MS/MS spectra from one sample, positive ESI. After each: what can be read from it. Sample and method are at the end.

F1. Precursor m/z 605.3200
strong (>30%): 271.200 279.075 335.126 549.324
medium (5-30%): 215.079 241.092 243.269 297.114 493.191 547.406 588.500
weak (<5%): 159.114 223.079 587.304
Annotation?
Ion formula C33H51O6P2+; adduct and structure open. This scan alone may not settle the call. It comes off at 22.8 min.

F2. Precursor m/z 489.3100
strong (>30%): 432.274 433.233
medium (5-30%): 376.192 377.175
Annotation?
Ion formula probably C29H44O4P+. The selected precursor is its M+2 isotope peak. It comes off at 18.5 min.

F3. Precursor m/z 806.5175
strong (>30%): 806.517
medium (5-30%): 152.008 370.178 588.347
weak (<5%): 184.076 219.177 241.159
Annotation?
Assigned ions: 219.177 C15H23O+, 184.076 C10H11NNaO+, 152.008 C3H3N3NaO3+. Tentatively CC(C)Cc1cc(Cn2c(=O)n(Cc3cc(CC(C)C)c(O)c(C(C)(C)C)c3)c(=O)n(Cc3cc(CC(C)C)c(O)c(C(C)(C)C)c3)c2=O)cc(C(C)(C)C)c1O or a related isomer (C48H69N3O6, [M+Na]+). Likely class: Benzene and substituted derivatives. It comes off at 21.4 min.
Candidates for C48H69N3O6 [M+Na]+, with the chance of each: Irganox 3114, CC(C)(C)c1cc(Cn2c(=O)n(Cc3cc(C(C)(C)C)c(O)c(C(C)(C)C)c3)c(=O)n(Cc3cc(C(C)(C)C)c(O)c(C(C)(C)C)c3)c2=O)cc(C(C)(C)C)c1O 0.30 | CC(C)Cc1cc(Cn2c(=O)n(Cc3cc(CC(C)C)c(O)c(C(C)(C)C)c3)c(=O)n(Cc3cc(CC(C)C)c(O)c(C(C)(C)C)c3)c2=O)cc(C(C)(C)C)c1O 0.03 | none of these 0.67

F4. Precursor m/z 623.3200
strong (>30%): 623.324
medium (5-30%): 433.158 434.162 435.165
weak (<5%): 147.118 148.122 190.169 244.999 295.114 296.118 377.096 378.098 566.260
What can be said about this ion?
Ion formula probably C33H51O7P2+. The selected precursor is its M+2 isotope peak. It comes off at 22.8 min.

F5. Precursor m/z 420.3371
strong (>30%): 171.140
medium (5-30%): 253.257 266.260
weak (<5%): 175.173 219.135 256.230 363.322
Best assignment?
Ranked ion formulas (unconfirmed): C22H46NO6+ (52% of fragment height). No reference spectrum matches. It comes off at 22.9 min.

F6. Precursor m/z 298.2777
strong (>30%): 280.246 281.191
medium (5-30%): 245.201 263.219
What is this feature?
Ion formula probably C18H36NO2+. Some main peaks are unassigned, so the spectrum may be mixed. It comes off at 19.8 min.

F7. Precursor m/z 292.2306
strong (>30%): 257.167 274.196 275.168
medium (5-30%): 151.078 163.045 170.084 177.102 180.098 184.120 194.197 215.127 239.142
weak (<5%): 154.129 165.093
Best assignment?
Ion formula C18H30NO2+; adduct and structure open. This scan alone may not settle the call. Some main peaks are unassigned, so the spectrum may be mixed. It comes off at 20.2 min.

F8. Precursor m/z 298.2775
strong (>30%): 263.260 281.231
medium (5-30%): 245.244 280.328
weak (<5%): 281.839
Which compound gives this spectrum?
Ion formula probably C18H36NO2+. Some main peaks are unassigned, so the spectrum may be mixed. It comes off at 18.8 min.

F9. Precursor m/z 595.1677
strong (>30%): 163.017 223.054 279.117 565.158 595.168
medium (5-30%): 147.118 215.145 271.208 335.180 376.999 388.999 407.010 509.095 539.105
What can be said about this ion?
Neutral losses: CH2O to 565.158, C4H8 to 539.105. Ranked ion formulas (unconfirmed): C25H32NaO15+ (100% of fragment height). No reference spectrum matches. It comes off at 19.2 min.

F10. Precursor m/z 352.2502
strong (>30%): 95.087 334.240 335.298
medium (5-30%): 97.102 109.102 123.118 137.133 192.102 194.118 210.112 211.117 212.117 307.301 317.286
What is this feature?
Neutral losses: H2O to 334.240. Fragments with one fitting formula: 97.102 C7H13+. Formula: undetermined. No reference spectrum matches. It comes off at 22.3 min.

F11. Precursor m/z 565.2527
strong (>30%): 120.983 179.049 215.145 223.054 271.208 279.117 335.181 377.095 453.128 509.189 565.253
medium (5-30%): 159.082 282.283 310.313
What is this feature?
Neutral losses: C4H8 to 509.189. Assigned ions: 509.189 C25H35O7P2+, 271.208 C19H27O+. Ion formula probably C29H43O7P2+. It comes off at 21.9 min.

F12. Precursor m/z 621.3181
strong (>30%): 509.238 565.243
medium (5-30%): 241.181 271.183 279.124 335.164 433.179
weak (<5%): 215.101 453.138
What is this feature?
Ion formula C33H51O7P2+; adduct and structure open. This scan alone may not settle the call. It comes off at 20.5 min.

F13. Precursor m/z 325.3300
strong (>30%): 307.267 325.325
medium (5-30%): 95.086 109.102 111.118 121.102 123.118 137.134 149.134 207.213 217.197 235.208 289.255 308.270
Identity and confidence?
Fragments with one fitting formula: 111.118 C8H15+. Formula: undetermined. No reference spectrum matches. It comes off at 22.3 min.

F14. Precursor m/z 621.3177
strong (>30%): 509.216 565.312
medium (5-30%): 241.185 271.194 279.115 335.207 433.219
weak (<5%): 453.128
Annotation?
Ion formula C33H51O7P2+; adduct and structure open. This scan alone may not settle the call. Some main peaks are unassigned, so the spectrum may be mixed. It comes off at 22.6 min.

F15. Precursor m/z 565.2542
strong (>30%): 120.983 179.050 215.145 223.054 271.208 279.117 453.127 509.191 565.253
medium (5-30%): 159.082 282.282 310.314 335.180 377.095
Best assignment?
Neutral losses: C4H8 to 509.191. Peaks explained: 509.191 C25H35O7P2+, 271.208 C19H27O+, 215.145 C15H19O+. Ion formula probably C29H43O7P2+. It comes off at 22.9 min.

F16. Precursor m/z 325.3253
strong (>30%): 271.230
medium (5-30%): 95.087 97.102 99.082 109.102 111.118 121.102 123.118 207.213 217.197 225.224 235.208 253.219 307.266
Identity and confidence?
Fragments with one fitting formula: 111.118 C8H15+, 97.102 C7H13+. Formula: undetermined. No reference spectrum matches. It comes off at 20.1 min.

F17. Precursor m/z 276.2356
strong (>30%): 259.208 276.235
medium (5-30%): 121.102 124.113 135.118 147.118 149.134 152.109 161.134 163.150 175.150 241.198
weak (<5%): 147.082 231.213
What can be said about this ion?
Neutral losses: NH3 to 259.208, H2O + NH3 to 241.198. Assigned ions: 259.208 C18H27O+, 241.198 C18H25+, 175.150 C13H19+, 161.134 C12H17+, 149.134 C11H17+, 147.118 C11H15+. Tentatively the lipid FA 18:4 amide (C18H29NO, [M+H]+). It comes off at 20.1 min.

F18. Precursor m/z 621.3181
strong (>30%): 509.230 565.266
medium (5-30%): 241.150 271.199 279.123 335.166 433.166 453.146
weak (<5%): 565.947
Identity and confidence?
Ion formula C33H51O7P2+; adduct and structure open. This scan alone may not settle the call. It comes off at 20.5 min.

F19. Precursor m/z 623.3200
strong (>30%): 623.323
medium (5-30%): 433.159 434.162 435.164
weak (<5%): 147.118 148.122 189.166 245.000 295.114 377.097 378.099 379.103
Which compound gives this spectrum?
Ion formula probably C33H51O7P2+. The selected precursor is its M+2 isotope peak. It comes off at 21.8 min.

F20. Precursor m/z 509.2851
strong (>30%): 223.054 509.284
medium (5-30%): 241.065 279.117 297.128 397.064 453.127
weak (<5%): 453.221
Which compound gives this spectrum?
Likely formula C29H43O4P ([M+Na]+, ion C29H43NaO4P+). Another ion of the same compound would help confirm this. It comes off at 22.8 min.

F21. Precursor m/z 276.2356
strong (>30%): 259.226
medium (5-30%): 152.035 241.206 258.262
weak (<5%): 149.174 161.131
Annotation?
Ion formula probably C18H30NO+. Some main peaks are unassigned, so the spectrum may be mixed. It comes off at 20.1 min.

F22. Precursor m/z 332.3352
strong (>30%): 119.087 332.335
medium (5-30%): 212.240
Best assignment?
Fragment formulas: 212.240 C14H30N+, 119.087 C9H11+. [M]+ of C23H42N; probably dodecyl-[(4-ethylphenyl)methyl]-dimethylazanium, CCCCCCCCCCCC[N+](C)(C)Cc1ccc(CC)cc1 or a near isomer. It comes off at 20.7 min.
Candidates for C23H42N [M]+, with the chance of each: dodecyl-[(4-ethylphenyl)methyl]-dimethylazanium, CCCCCCCCCCCC[N+](C)(C)Cc1ccc(CC)cc1 0.72 | none of these 0.28

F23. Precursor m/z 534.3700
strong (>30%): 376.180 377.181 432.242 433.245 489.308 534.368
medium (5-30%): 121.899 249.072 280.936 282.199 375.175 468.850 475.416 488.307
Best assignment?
Ranked ion formulas (unconfirmed): C27H52NO9+ (79% of fragment height). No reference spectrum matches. It comes off at 20.6 min.

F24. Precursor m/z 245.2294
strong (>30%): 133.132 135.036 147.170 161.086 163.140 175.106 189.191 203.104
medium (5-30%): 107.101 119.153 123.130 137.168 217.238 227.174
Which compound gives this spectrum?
Ion formula probably C18H29+. This scan alone may not settle the call. Some main peaks are unassigned, so the spectrum may be mixed. It comes off at 20.4 min.

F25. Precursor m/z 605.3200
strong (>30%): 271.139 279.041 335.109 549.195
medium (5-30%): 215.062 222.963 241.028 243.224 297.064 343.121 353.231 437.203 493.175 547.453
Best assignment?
Ion formula C33H51O6P2+; adduct and structure open. This scan alone may not settle the call. Some main peaks are unassigned, so the spectrum may be mixed. It comes off at 21.4 min.

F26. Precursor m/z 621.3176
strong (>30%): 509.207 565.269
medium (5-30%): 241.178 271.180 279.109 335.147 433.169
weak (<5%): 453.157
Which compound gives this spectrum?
Ion formula C33H51O7P2+; adduct and structure open. This scan alone may not settle the call. It comes off at 21.5 min.

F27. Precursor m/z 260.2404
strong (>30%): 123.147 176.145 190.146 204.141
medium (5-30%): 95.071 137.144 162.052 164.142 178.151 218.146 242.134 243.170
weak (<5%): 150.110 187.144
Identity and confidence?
Ion formula C18H30N+; adduct and structure open. This scan alone may not settle the call. Some main peaks are unassigned, so the spectrum may be mixed. It comes off at 18.3 min.

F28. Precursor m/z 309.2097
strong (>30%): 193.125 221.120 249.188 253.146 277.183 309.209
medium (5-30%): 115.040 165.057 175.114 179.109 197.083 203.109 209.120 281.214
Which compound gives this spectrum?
Neutral losses: CO to 281.214, CH4O to 277.183, C4H8 to 253.146, C2H4O2 to 249.188. Likely formula C18H28O4 ([M+H]+, ion C18H29O4+). It comes off at 19.8 min.

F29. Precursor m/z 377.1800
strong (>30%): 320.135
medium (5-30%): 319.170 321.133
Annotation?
Ranked ion formulas (unconfirmed): C22H22FN4O+ (92% of fragment height). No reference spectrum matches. It comes off at 18.7 min.

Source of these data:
Sample origin: Mus musculus
Mass spectrometer: LTQ Orbitrap Velos
Preparation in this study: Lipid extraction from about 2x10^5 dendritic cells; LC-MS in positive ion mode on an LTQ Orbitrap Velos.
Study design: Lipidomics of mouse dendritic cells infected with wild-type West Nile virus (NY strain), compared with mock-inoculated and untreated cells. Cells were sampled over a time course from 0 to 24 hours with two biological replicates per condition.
Sample: material: dendritic cells; time: 8 h; method: lipidomics, positive mode, LTQ Orbitrap Velos; treatment: mock inoculum
Project: Mouse dendritic cell lipidome response to wild-type West Nile virus (WNV-NY)
